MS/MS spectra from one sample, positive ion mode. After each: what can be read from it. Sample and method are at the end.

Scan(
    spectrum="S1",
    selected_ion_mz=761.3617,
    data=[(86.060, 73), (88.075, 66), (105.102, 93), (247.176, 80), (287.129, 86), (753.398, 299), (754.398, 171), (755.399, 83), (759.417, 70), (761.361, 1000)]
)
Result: Fragments with one fitting formula: 105.102 C4H13N2O+, 88.075 C4H10NO+, 86.060 C4H8NO+. Retention 3.5 min.

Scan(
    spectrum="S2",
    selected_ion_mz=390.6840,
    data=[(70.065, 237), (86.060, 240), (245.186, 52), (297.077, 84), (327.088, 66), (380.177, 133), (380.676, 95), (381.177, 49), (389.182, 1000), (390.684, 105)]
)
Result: Fragments with one fitting formula: 86.060 C4H8NO+, 70.065 C4H8N+. Retention 3.5 min.

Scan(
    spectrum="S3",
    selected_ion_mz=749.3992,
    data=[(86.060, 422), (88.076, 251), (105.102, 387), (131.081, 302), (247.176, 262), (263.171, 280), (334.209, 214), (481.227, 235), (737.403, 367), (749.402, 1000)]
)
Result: Fragments with one fitting formula: 131.081 C5H11N2O2+, 105.102 C4H13N2O+, 88.076 C4H10NO+, 86.060 C4H8NO+. Retention 3.5 min.

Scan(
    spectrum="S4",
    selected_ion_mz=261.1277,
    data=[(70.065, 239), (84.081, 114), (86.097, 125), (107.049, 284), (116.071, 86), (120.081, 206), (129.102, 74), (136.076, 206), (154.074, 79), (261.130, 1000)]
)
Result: Candidate ion formulas, none certain: C11H21N2O3S+ 0.24. Fragments with one fitting formula: 116.071 C5H10NO2+, 86.097 C5H12N+, 84.081 C5H10N+, 70.065 C4H8N+. Retention 1.1 min.

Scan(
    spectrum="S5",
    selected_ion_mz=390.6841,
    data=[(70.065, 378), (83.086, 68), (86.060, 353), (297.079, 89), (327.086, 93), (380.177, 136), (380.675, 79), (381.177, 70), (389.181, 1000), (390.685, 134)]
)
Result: Fragments with one fitting formula: 86.060 C4H8NO+, 83.086 C6H11+, 70.065 C4H8N+. Retention 3.0 min.

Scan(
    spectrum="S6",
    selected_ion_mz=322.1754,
    data=[(72.081, 271, "C4H10N+"), (120.081, 1000, "C8H10N+"), (121.084, 85), (219.149, 303, "C13H19N2O+"), (223.108, 222, "C11H15N2O3+"), (247.144, 178, "C14H19N2O2+"), (322.176, 45, "C16H24N3O4+ (precursor)")]
)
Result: Likely Val-Phe-Gly, CC(C)C(N)C(=O)NC(Cc1ccccc1)C(=O)NCC(=O)O or a close isomer (C16H23N3O4, [M+H]+). Class: Polypeptides. (p = 0.77). Retention 1.5 min.
Chance of each structure for C16H23N3O4 [M+H]+: Val-Phe-Gly, CC(C)C(N)C(=O)NC(Cc1ccccc1)C(=O)NCC(=O)O, p=0.77 | other, p=0.23

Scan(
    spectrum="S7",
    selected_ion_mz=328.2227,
    data=[(70.065, 723, "C4H8N+"), (72.081, 144, "C4H10N+"), (86.097, 139, "C5H12N+"), (169.134, 98, "C9H17N2O+"), (185.164, 73, "C10H21N2O+"), (197.128, 191, "C10H17N2O2+"), (229.154, 1000, "C11H21N2O3+"), (230.158, 123), (244.129, 61, "C10H18N3O4+"), (328.222, 517, "C16H30N3O4+ (precursor)")]
)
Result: Tentatively Diprotin B, CC(C)CC(NC(=O)C1CCCN1C(=O)C(N)C(C)C)C(=O)O or a related isomer (C16H29N3O4, [M+H]+). Class: Carboxylic acids and derivatives. (p = 0.52). Retention 3.2 min.
Chance of each structure for C16H29N3O4 [M+H]+: Diprotin B, CC(C)CC(NC(=O)C1CCCN1C(=O)C(N)C(C)C)C(=O)O, p=0.30 | CCC(C)C(NC(=O)C1CCCN1C(=O)C(N)C(C)C)C(=O)O, p=0.11 | other, p=0.59

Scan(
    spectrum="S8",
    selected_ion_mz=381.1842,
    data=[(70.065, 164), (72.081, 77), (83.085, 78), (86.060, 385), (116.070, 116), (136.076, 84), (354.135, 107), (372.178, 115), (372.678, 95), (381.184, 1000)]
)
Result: Candidate ion formulas, none certain: C19H29N2O4S+ 0.11. Fragments with one fitting formula: 116.070 C5H10NO2+, 86.060 C4H8NO+, 83.085 C6H11+, 72.081 C4H10N+, 70.065 C4H8N+. Retention 1.8 min.

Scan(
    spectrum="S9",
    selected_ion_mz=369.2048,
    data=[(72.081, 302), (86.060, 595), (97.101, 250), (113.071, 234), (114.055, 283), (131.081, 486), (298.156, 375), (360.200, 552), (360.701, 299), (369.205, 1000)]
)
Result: Fragments with one fitting formula: 131.081 C5H11N2O2+, 114.055 C5H8NO2+, 113.071 C5H9N2O+, 97.101 C7H13+, 86.060 C4H8NO+, 72.081 C4H10N+. Retention 3.6 min.

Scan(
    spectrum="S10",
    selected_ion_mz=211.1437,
    data=[(70.065, 208, "C4H8N+"), (86.096, 136, "C5H12N+"), (98.060, 109, "C5H8NO+"), (137.018, 122), (154.073, 146, "C7H10N2O2+•"), (164.016, 77), (165.014, 422), (183.150, 123, "C10H19N2O+"), (193.008, 104), (211.144, 1000, "C11H19N2O2+ (precursor)")]
)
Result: Ion formula C11H19N2O2+; adduct and structure open. Class: Carboxylic acids and derivatives. (p = 1.00). Retention 3.6 min.

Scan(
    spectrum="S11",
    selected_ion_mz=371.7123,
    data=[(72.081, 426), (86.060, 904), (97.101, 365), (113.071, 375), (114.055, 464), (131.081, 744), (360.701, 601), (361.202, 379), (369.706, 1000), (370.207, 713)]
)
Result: Fragments with one fitting formula: 131.081 C5H11N2O2+, 114.055 C5H8NO2+, 113.071 C5H9N2O+, 97.101 C7H13+, 86.060 C4H8NO+, 72.081 C4H10N+. Retention 3.5 min.

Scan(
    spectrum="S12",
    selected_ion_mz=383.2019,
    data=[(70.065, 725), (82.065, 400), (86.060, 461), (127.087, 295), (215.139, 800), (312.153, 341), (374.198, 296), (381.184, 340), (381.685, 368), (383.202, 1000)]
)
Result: Fragments with one fitting formula: 86.060 C4H8NO+, 82.065 C5H8N+, 70.065 C4H8N+. Retention 3.3 min.

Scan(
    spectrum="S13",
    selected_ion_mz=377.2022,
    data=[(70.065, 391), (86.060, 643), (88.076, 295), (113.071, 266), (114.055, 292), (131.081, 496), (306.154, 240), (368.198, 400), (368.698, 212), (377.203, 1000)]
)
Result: Fragments with one fitting formula: 131.081 C5H11N2O2+, 114.055 C5H8NO2+, 113.071 C5H9N2O+, 88.076 C4H10NO+, 86.060 C4H8NO+, 70.065 C4H8N+. Retention 3.1 min.

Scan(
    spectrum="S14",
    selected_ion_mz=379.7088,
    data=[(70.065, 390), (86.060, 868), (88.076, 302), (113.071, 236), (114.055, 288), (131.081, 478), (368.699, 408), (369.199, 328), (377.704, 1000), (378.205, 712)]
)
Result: Fragments with one fitting formula: 131.081 C5H11N2O2+, 114.055 C5H8NO2+, 113.071 C5H9N2O+, 88.076 C4H10NO+, 86.060 C4H8NO+, 70.065 C4H8N+. Retention 3.4 min.

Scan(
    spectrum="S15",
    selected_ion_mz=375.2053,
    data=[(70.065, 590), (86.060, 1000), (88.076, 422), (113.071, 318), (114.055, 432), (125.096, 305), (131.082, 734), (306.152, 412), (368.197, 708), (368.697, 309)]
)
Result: Fragments with one fitting formula: 131.082 C5H11N2O2+, 114.055 C5H8NO2+, 113.071 C5H9N2O+, 88.076 C4H10NO+, 86.060 C4H8NO+, 70.065 C4H8N+. Retention 2.2 min.

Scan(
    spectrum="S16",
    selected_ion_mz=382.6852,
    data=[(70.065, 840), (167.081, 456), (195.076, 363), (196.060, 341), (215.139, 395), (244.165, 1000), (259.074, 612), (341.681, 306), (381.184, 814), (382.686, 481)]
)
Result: Fragments with one fitting formula: 70.065 C4H8N+. Retention 3.1 min.

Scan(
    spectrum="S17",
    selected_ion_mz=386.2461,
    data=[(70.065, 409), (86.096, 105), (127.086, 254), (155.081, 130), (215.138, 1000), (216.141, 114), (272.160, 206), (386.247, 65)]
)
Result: Likely formula C18H32N4O5 ([M+H]+, ion C18H33N4O5+). Class: Polypeptides. What was isolated is the M+1 isotope of that ion. (p = 0.92). Retention 3.4 min.

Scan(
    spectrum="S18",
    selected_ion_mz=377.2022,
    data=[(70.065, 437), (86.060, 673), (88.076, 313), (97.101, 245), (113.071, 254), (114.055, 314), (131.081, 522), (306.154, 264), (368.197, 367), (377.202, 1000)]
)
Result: Fragments with one fitting formula: 131.081 C5H11N2O2+, 114.055 C5H8NO2+, 113.071 C5H9N2O+, 97.101 C7H13+, 88.076 C4H10NO+, 86.060 C4H8NO+, 70.065 C4H8N+. Retention 2.5 min.

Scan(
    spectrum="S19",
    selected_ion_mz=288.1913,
    data=[(70.065, 127, "C4H8N+"), (72.081, 110, "C4H10N+"), (84.081, 51, "C5H10N+"), (86.096, 1000, "C5H12N+"), (87.100, 63), (118.086, 128, "C5H12NO2+"), (129.102, 99, "C6H13N2O+"), (171.113, 181, "C8H15N2O2+"), (175.108, 168, "C7H15N2O3+"), (288.192, 89, "C13H26N3O4+ (precursor)")]
)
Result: Tentatively Ile-Gly-Val, CCC(C)C(N)C(=O)NCC(=O)NC(C(=O)O)C(C)C or a related isomer (C13H25N3O4, [M+H]+). (p = 0.55). Retention 2.6 min.
Chance of each structure for C13H25N3O4 [M+H]+: Ile-Gly-Val, CCC(C)C(N)C(=O)NCC(=O)NC(C(=O)O)C(C)C, p=0.55 | Leu-Gly-Val, CC(C)CC(N)C(=O)NCC(=O)NC(C(=O)O)C(C)C, p=0.06 | other, p=0.39

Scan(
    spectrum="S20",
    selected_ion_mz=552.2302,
    data=[(70.065, 164, "C4H8N+"), (136.075, 551, "C8H10NO+"), (137.078, 48), (159.076, 86, "C6H11N2O3+"), (203.102, 1000, "C8H15N2O4+"), (204.105, 96), (350.136, 55, "C16H20N3O6+"), (366.164, 48), (552.230, 101, "C24H34N5O10+ (precursor)")]
)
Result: Tentatively CC(NC(=O)C(N)CC(=O)O)C(=O)NC(Cc1ccc(O)cc1)C(=O)N1CCCC1C(=O)NC(CO)C(=O)O or a related isomer (C24H33N5O10, [M+H]+). (p = 0.52). Retention 1.2 min.
Chance of each structure for C24H33N5O10 [M+H]+: CC(NC(=O)C(N)CC(=O)O)C(=O)NC(Cc1ccc(O)cc1)C(=O)N1CCCC1C(=O)NC(CO)C(=O)O, p=0.24 | NCC(=O)NC(CCC(=O)O)C(=O)NC(Cc1ccc(O)cc1)C(=O)N1CCCC1C(=O)NC(CO)C(=O)O (in silico), p=0.03 | other, p=0.73

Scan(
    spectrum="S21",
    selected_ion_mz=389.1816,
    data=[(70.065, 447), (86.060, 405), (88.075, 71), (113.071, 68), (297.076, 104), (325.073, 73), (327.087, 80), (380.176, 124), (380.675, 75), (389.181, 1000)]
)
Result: Candidate ion formulas, none certain: C19H25N4O5+ 0.11. Fragments with one fitting formula: 113.071 C5H9N2O+, 86.060 C4H8NO+, 70.065 C4H8N+. Retention 2.7 min.

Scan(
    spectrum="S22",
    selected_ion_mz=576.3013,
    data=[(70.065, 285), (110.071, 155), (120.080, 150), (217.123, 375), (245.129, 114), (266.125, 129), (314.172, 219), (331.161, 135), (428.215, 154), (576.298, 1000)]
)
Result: Fragments with one fitting formula: 120.080 C8H10N+, 110.071 C5H8N3+, 70.065 C4H8N+. Retention 3.2 min.

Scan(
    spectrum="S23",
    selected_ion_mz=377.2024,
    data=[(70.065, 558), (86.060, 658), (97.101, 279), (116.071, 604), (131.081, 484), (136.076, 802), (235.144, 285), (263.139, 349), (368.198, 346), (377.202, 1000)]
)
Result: Fragments with one fitting formula: 131.081 C5H11N2O2+, 116.071 C5H10NO2+, 97.101 C7H13+, 86.060 C4H8NO+, 70.065 C4H8N+. Retention 1.8 min.

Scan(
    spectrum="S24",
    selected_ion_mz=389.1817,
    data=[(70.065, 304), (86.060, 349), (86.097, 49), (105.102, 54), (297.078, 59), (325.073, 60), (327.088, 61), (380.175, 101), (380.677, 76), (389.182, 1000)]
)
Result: Candidate ion formulas, none certain: C19H25N4O5+ 0.14. Fragments with one fitting formula: 105.102 C4H13N2O+, 86.097 C5H12N+, 86.060 C4H8NO+, 70.065 C4H8N+. Retention 2.3 min.

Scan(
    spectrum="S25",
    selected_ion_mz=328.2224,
    data=[(70.065, 488, "C4H8N+"), (72.081, 422, "C4H10N+"), (86.096, 973, "C5H12N+"), (116.070, 1000, "C5H10NO2+"), (120.081, 82, "C8H10N+"), (185.164, 604, "C10H21N2O+"), (186.168, 75), (213.159, 416, "C11H21N2O2+"), (229.154, 216, "C11H21N2O3+"), (328.221, 105, "C16H30N3O4+ (precursor)")]
)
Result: Tentatively Leu-Val-Pro, CC(C)CC(N)C(=O)NC(C(=O)N1CCCC1C(=O)O)C(C)C or a related isomer (C16H29N3O4, [M+H]+). Class: Carboxylic acids and derivatives. (p = 0.52). Retention 2.4 min.
Chance of each structure for C16H29N3O4 [M+H]+: Ile-Val-Pro, CCC(C)C(N)C(=O)NC(C(=O)N1CCCC1C(=O)O)C(C)C, p=0.10 | Val-Ile-Pro, CCC(C)C(NC(=O)C(N)C(C)C)C(=O)N1CCCC1C(=O)O, p=0.08 | Leu-Val-Pro, CC(C)CC(N)C(=O)NC(C(=O)N1CCCC1C(=O)O)C(C)C, p=0.06 | Val-Leu-Pro, CC(C)CC(NC(=O)C(N)C(C)C)C(=O)N1CCCC1C(=O)O, p=0.04 | other, p=0.72

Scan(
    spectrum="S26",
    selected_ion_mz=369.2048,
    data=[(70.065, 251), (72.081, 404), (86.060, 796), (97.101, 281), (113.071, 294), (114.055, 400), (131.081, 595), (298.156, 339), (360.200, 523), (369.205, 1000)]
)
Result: Fragments with one fitting formula: 131.081 C5H11N2O2+, 114.055 C5H8NO2+, 113.071 C5H9N2O+, 97.101 C7H13+, 86.060 C4H8NO+, 72.081 C4H10N+, 70.065 C4H8N+. Retention 2.5 min.

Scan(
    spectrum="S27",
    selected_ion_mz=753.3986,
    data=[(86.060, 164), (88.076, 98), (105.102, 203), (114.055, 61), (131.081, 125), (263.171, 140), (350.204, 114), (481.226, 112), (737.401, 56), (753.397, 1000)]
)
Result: Fragments with one fitting formula: 131.081 C5H11N2O2+, 114.055 C5H8NO2+, 105.102 C4H13N2O+, 88.076 C4H10NO+, 86.060 C4H8NO+. Retention 3.6 min.

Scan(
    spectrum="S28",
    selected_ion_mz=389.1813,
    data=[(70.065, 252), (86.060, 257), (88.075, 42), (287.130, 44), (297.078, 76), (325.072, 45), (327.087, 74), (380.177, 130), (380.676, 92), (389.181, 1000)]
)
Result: Fragments with one fitting formula: 88.075 C4H10NO+, 86.060 C4H8NO+, 70.065 C4H8N+. Retention 3.3 min.

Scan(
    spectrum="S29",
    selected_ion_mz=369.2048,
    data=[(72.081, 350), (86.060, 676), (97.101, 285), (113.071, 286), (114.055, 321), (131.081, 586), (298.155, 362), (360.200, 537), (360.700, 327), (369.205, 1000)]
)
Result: Fragments with one fitting formula: 131.081 C5H11N2O2+, 114.055 C5H8NO2+, 113.071 C5H9N2O+, 97.101 C7H13+, 86.060 C4H8NO+, 72.081 C4H10N+. Retention 3.1 min.

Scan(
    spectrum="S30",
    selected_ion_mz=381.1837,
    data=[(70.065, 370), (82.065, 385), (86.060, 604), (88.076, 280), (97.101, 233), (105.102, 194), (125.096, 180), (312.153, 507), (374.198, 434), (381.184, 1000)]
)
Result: Fragments with one fitting formula: 105.102 C4H13N2O+, 97.101 C7H13+, 88.076 C4H10NO+, 86.060 C4H8NO+, 82.065 C5H8N+, 70.065 C4H8N+. Retention 3.3 min.

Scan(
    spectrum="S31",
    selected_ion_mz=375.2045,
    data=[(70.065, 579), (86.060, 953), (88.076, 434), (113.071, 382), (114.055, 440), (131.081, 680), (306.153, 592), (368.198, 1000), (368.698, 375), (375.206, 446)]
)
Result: Fragments with one fitting formula: 131.081 C5H11N2O2+, 114.055 C5H8NO2+, 113.071 C5H9N2O+, 88.076 C4H10NO+, 86.060 C4H8NO+, 70.065 C4H8N+. Retention 3.4 min.

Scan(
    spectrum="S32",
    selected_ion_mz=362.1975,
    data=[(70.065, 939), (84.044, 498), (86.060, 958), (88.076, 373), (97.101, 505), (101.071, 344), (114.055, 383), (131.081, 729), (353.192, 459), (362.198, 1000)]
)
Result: Fragments with one fitting formula: 131.081 C5H11N2O2+, 114.055 C5H8NO2+, 101.071 C4H9N2O+, 97.101 C7H13+, 88.076 C4H10NO+, 86.060 C4H8NO+, 84.044 C4H6NO+, 70.065 C4H8N+. Retention 3.3 min.

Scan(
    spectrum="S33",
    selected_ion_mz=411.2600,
    data=[(70.065, 318, "C4H8N+"), (72.081, 119, "C4H10N+"), (116.071, 172, "C5H10NO2+"), (171.150, 53, "C9H19N2O+"), (213.123, 1000, "C10H17N2O3+"), (214.126, 112)]
)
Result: Likely CC(C)C(N)C(=O)NC(C(=O)N1CCCC1C(=O)N1CCCC1C(=O)O)C(C)C or a close isomer (C20H34N4O5, [M+H]+). Class: Polypeptides. (p = 0.76). Retention 1.7 min.
Chance of each structure for C20H34N4O5 [M+H]+: CC(C)C(N)C(=O)NC(C(=O)N1CCCC1C(=O)N1CCCC1C(=O)O)C(C)C, p=0.76 | other, p=0.24

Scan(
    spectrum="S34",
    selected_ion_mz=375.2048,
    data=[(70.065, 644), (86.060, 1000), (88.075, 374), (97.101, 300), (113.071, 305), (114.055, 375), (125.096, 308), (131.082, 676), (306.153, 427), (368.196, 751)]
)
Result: Fragments with one fitting formula: 131.082 C5H11N2O2+, 114.055 C5H8NO2+, 113.071 C5H9N2O+, 97.101 C7H13+, 88.075 C4H10NO+, 86.060 C4H8NO+, 70.065 C4H8N+. Retention 3.0 min.

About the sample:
Sample origin: Burkholderia cenocepacia
Mass spectrometer: impact II
Extract: C18 SPE
Medium: M9 minimal medium
Genotype: wild type
Strain: J2315
Method: positive mode, impact II
Title: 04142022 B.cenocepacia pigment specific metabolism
